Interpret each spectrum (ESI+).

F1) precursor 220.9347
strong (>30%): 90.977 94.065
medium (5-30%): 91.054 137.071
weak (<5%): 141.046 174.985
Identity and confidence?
Unassigned. tR 4.5 min.

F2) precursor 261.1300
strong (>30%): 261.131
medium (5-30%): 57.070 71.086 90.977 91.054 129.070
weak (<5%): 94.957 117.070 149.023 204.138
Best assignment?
By mass alone: 129.070 C10H9+, 117.070 C9H9+, 91.054 C7H7+, 71.086 C5H11+, 57.070 C4H9+. Possible markers: 91.054 (benzyl or tropylium). tR 5.2 min.

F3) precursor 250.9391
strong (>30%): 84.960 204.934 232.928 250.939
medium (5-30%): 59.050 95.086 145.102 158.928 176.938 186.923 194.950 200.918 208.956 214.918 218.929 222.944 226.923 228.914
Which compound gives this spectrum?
Likely inorganic or metal-containing ion. Confidence 0.80. tR 0.6 min.

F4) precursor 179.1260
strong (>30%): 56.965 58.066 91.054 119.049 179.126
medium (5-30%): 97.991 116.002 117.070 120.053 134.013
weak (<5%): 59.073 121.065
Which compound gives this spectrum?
Ion formula C11H16NO+; adduct and structure open. What was isolated is the M+1 isotope of that ion. Confidence 0.98. tR 2.6 min.

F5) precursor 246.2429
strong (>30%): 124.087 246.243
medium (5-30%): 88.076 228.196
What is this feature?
Tentative composition C14H32NO2+. tR 3.8 min.

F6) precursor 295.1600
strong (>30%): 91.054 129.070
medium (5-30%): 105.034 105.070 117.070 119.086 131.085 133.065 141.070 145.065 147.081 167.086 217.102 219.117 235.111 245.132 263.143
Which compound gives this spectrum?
By mass alone: 91.054 C7H7+. Possible markers: 91.054 (benzyl or tropylium). tR 4.9 min.

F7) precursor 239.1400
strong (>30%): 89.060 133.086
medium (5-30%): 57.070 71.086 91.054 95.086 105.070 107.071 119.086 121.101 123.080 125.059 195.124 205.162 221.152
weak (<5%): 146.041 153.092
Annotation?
Tentative formulas, best first: C10H24O4P+ (78% of fragment height). By mass alone: 133.086 C6H13O3+, 123.080 C8H11O+, 121.101 C9H13+, 119.086 C9H11+, 105.070 C8H9+, 95.086 C7H11+, 91.054 C7H7+, 89.060 C4H9O2+, 71.086 C5H11+, 57.070 C4H9+. Possible markers: 133.086 (polyethylene glycol unit), 89.060 (polyethylene glycol unit). tR 4.6 min.

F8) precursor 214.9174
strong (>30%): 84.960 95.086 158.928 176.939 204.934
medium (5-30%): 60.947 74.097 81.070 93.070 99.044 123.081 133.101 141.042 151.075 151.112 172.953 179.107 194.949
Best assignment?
No confident match or formula. tR 1.0 min.

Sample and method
Source: Homo sapiens
MS platform: Q Exactive
Preparation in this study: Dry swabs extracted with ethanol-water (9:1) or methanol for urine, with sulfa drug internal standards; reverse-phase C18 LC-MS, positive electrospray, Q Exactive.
Method: C18 positive ESI, Q Exactive
Run type: standard
Material: standard mix of compounds
Project: Amerindians UrbanizationGradient
